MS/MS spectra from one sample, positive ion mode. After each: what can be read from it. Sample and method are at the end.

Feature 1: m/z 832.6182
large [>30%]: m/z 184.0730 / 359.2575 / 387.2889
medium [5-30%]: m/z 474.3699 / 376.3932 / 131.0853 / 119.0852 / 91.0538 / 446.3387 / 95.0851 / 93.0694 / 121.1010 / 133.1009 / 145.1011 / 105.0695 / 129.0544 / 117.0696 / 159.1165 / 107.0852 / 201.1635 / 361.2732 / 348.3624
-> Tentative composition C49H87NO7P+. Observed at 62.0 min.
Peak assignments: 474.3699 = C26H53NO4P+ | 446.3387 = C24H49NO4P+ | 387.2889 = C25H39O3+ | 376.3932 = C26H50N+ | 361.2732 = C23H37O3+ | 359.2575 = C23H35O3+ | 348.3624 = C24H46N+ | 201.1635 = C15H21+ | 184.0730 = C5H15NO4P+ | 159.1165 = C12H15+ | 145.1011 = C11H13+ | 133.1009 = C10H13+ | 131.0853 = C10H11+ | 129.0544 = C6H9O3+ | 121.1010 = C9H13+ | 119.0852 = C9H11+ | 117.0696 = C9H9+ | 107.0852 = C8H11+ | 105.0695 = C8H9+ | 95.0851 = C7H11+ | 93.0694 = C7H9+ | 91.0538 = C7H7+

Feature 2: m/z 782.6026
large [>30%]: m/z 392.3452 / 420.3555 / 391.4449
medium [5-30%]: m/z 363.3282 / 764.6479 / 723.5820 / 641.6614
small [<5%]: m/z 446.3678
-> Tentative composition C45H85NO7P+. Observed at 62.1 min.

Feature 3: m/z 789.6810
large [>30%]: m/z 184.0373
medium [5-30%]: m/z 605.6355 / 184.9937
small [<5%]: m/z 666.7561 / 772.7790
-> Tentatively the lipid SM 40:0;O2 (C45H93N2O6P, [M+H]+). Another ion of the same compound would help confirm this. Observed at 62.2 min.
Peak assignments: 605.6355 = C40H81N2O+ loss of C5H13O5P | 184.0373 = C4H11NO5P+

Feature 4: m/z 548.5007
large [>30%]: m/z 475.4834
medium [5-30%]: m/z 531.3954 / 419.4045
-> The ion is C35H66NO3+. A better scan would help confirm this. Observed at 62.3 min.

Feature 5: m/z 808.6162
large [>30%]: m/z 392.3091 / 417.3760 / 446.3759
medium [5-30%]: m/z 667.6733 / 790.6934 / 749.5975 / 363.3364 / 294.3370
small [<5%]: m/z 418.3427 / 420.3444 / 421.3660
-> The ion is C47H87NO7P+. A better scan would help confirm this. Observed at 62.3 min.

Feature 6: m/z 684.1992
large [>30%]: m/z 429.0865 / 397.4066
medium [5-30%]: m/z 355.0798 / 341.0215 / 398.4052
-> Likely siloxane background ion. A better scan would help confirm this. Observed at 62.3 min.

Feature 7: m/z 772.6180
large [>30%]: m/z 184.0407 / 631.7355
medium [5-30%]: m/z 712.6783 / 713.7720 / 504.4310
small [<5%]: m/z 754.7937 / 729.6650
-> Tentative composition C44H87NO7P+. Observed at 62.6 min.

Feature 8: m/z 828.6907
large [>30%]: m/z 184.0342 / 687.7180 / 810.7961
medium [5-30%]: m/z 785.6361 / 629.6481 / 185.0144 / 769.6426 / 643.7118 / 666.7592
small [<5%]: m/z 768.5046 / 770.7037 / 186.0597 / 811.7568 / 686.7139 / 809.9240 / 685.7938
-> Tentative composition C48H94NO9+. A better scan would help confirm this. Some main peaks are unassigned, so the spectrum may be mixed. Observed at 62.7 min.

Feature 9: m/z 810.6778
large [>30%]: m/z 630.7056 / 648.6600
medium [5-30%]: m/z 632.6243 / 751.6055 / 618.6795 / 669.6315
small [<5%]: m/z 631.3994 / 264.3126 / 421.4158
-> Tentative composition C48H92NO8+. A better scan would help confirm this. Observed at 62.7 min.
Peak assignments: 751.6055 = C45H83O8+ loss of C3H9N | 632.6243 = C46H80+•

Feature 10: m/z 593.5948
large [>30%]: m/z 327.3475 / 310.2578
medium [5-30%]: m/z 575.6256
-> Tentative composition C38H77N2O2+. A better scan would help confirm this. Observed at 62.8 min.

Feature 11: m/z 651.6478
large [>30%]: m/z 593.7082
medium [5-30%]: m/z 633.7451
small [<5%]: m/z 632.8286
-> Likely inorganic or metal-containing ion. A better scan would help confirm this. Observed at 62.8 min.

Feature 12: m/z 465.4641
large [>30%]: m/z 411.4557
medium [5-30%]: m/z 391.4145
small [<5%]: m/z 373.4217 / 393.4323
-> Tentative composition C31H61O2+. Another ion of the same compound would help confirm this. Observed at 62.8 min.
Peak assignments: 411.4557 = C28H59O+ loss of C3H2O

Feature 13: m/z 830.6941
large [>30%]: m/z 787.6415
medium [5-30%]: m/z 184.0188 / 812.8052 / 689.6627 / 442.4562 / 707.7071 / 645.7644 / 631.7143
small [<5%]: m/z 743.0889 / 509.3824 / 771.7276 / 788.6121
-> Likely formula C48H96NO7P ([M+H]+, ion C48H97NO7P+). Class: Glycerophospholipids. A better scan would help confirm this. Observed at 62.9 min.

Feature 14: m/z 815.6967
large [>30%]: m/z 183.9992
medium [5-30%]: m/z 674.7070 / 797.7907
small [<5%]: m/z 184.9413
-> Tentative composition C47H96N2O6P+. Observed at 62.9 min.

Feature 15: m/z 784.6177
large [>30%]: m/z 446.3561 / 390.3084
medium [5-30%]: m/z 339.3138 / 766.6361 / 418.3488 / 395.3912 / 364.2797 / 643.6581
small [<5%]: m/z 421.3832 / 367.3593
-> The ion is C45H87NO7P+. A better scan would help confirm this. Observed at 63.0 min.

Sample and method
Source: Homo sapiens
Mass spectrometer: LTQ Orbitrap Velos
This injection: time: 18 hours; material: Calu-3 2B4 cells; method: lipidomics, positive mode; treatment: mock infection
Project: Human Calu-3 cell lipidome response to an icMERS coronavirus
